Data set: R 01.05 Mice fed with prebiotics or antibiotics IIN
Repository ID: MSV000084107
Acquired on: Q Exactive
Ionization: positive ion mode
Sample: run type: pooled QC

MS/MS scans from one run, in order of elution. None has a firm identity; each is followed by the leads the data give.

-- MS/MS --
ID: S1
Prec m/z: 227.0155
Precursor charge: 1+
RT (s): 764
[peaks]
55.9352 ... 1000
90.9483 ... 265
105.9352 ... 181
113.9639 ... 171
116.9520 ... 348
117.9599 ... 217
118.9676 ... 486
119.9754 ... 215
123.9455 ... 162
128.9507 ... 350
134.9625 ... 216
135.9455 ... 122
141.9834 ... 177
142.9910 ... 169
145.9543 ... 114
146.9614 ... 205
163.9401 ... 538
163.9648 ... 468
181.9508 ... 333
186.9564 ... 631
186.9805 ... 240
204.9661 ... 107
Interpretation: Likely inorganic or metal-containing ion.

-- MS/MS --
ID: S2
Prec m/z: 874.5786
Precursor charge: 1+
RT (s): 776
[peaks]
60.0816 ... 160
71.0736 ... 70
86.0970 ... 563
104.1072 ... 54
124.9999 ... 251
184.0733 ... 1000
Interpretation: No formula scored well. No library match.

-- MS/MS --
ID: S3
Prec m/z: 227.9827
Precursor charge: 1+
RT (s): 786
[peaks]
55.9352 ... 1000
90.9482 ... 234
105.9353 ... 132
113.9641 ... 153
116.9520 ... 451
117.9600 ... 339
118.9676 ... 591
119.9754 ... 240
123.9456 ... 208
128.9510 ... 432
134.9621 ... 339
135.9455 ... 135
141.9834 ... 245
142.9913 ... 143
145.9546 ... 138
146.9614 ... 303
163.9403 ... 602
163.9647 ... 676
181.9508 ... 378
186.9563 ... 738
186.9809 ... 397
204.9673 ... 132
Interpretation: Likely inorganic or metal-containing ion.

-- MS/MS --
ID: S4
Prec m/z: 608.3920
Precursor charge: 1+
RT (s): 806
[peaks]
60.0815 ... 175 C3H10N+
71.0736 ... 71
86.0970 ... 611 C5H12N+
125.0000 ... 290 C2H6O4P+
184.0733 ... 1000 C5H15NO4P+
608.3918 ... 410 C30H59NO9P+ precursor
Interpretation: Tentatively the lipid PC 22:1;O (C30H58NO9P, [M+H]+).

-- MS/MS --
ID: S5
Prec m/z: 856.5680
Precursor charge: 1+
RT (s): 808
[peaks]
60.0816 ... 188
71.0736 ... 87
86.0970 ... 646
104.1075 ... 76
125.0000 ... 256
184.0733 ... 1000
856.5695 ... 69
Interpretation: No formula scored well. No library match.

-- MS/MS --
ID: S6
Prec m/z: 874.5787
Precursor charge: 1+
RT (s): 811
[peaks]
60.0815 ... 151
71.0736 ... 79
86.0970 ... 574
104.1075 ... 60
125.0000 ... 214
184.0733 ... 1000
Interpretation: No formula scored well. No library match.

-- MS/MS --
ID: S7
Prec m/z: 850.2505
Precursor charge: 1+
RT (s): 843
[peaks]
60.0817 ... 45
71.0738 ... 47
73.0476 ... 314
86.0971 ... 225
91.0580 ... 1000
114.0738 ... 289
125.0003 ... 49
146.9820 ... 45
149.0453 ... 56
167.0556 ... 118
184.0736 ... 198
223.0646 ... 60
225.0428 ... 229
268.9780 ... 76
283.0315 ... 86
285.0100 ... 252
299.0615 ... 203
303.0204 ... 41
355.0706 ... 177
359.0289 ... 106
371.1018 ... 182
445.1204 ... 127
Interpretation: Likely siloxane background ion.

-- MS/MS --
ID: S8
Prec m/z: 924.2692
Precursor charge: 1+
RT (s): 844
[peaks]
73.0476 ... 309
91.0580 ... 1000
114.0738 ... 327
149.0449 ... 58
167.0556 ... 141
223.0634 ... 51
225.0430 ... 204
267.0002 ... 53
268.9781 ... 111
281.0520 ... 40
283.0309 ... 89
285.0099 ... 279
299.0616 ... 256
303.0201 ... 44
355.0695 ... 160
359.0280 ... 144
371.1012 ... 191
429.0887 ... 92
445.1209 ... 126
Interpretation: Likely siloxane background ion.

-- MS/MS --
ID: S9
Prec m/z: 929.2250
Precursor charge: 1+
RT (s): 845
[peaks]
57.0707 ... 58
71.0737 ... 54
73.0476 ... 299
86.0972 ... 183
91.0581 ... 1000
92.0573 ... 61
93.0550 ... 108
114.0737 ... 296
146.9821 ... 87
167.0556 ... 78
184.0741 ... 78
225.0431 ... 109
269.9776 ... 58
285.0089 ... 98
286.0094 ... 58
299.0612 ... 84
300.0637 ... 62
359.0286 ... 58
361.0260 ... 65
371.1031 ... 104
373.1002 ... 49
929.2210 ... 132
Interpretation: No formula scored well. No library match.

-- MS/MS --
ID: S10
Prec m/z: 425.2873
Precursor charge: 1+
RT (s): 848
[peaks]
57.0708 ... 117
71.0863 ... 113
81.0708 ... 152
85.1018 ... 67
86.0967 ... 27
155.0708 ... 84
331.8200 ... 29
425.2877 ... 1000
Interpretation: No formula scored well. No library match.

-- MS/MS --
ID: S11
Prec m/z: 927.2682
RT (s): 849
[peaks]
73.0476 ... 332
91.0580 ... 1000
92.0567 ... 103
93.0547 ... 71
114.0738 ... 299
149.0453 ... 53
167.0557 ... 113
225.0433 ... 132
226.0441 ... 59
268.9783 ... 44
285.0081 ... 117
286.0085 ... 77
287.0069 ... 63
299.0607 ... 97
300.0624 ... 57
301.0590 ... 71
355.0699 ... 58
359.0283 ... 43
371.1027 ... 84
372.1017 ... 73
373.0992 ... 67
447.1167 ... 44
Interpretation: No formula scored well. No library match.

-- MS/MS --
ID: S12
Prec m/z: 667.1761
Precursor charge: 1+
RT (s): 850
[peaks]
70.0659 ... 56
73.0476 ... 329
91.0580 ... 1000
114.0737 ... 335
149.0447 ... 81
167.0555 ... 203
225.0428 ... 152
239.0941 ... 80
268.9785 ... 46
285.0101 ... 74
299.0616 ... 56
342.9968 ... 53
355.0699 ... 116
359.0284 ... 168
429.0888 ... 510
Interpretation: Likely siloxane background ion.

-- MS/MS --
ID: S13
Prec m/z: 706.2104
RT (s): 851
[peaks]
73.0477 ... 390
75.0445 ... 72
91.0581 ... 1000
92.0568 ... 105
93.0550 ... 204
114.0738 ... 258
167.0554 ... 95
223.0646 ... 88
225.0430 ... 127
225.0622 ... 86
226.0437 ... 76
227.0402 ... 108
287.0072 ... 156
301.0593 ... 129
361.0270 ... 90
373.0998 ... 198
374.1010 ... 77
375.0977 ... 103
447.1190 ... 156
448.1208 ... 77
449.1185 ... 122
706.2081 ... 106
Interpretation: No formula scored well. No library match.

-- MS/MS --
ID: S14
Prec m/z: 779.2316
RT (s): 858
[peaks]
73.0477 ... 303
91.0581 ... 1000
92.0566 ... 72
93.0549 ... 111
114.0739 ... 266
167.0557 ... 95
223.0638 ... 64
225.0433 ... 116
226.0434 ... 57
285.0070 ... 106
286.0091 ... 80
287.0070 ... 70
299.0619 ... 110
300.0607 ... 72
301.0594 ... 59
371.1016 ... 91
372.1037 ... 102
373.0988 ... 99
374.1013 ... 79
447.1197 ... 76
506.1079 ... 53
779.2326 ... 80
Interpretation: No formula scored well. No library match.

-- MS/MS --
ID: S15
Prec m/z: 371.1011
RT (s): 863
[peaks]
55.0550 ... 77 C4H7+
57.0707 ... 92 C4H9+
67.0549 ... 106 C5H7+
69.0706 ... 80 C5H9+
73.0476 ... 435
81.0706 ... 196 C6H9+
83.0861 ... 72 C6H11+
91.0581 ... 1000 C4H11S+
95.0863 ... 168 C7H11+
96.0895 ... 54
105.0704 ... 67 C8H9+
106.0738 ... 54
109.1017 ... 104 C8H13+
114.0737 ... 289
135.1172 ... 62 C10H15+
147.1168 ... 103 C11H15+
162.1359 ... 65
268.9781 ... 192
285.0093 ... 308
299.0616 ... 72
355.0701 ... 543 C14H15F3N2NaO2S+ loss of CH4
371.1014 ... 189 C15H19F3N2NaO2S+ precursor
Interpretation: Ion formula probably C15H19F3N2NaO2S+.

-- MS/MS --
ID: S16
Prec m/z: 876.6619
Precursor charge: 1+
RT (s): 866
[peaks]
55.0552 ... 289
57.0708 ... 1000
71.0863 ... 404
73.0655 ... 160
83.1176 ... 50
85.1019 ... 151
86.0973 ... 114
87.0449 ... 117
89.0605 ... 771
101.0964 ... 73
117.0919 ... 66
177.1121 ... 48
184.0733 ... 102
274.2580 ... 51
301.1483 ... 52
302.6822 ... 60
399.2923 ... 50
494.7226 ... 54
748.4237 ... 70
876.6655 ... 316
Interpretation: No formula scored well. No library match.

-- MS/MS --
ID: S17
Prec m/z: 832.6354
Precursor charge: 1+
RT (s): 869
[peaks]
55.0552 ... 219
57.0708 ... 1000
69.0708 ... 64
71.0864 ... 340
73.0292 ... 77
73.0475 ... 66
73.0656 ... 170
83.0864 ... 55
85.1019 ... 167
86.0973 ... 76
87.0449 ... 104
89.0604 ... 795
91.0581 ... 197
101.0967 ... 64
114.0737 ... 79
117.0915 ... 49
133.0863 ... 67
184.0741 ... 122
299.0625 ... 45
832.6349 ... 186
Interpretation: No formula scored well. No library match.

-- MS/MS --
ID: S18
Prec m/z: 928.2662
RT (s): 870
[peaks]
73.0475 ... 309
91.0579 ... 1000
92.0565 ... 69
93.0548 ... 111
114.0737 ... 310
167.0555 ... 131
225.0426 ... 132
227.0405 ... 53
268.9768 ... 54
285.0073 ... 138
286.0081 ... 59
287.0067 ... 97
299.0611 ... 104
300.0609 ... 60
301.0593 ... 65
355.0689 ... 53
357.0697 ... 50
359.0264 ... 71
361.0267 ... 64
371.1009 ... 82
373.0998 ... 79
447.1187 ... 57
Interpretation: Likely siloxane background ion.

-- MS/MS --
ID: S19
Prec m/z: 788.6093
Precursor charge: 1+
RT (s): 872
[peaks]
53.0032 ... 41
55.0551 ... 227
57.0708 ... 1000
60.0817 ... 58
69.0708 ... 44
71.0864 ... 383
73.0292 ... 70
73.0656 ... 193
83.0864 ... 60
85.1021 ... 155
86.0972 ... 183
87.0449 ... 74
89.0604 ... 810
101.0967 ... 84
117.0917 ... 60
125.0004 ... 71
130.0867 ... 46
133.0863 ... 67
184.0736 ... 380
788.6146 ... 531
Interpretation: No formula scored well. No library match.

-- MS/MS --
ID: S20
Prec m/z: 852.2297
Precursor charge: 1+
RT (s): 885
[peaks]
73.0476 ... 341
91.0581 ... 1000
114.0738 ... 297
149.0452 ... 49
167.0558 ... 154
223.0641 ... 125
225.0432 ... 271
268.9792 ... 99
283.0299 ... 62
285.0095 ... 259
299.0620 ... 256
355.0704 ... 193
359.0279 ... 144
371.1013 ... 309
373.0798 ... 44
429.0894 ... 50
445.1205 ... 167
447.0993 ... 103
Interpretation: Likely siloxane background ion.

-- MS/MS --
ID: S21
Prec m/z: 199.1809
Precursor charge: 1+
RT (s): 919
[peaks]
72.0452 ... 46 C3H6NO+
74.0973 ... 1000 C4H12N+
90.9774 ... 489
100.0764 ... 215 C5H10NO+ loss of C6H13N
199.1808 ... 225 C11H23N2O+ precursor
Interpretation: Ion formula probably C11H23N2O+.
Chance of each structure for C11H22N2O [M+H]+: 0.49 3-cyclohexyl-1,1-diethylurea, CCN(CC)C(=O)NC1CCCCC1; 0.51 none of these

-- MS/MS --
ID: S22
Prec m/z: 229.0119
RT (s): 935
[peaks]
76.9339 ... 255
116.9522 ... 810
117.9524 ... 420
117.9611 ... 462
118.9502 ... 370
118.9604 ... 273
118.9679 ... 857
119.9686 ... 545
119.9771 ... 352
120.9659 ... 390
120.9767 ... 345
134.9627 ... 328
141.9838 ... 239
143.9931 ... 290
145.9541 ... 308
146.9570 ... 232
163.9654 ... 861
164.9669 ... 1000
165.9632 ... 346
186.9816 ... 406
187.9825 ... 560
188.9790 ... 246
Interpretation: Likely inorganic or metal-containing ion.
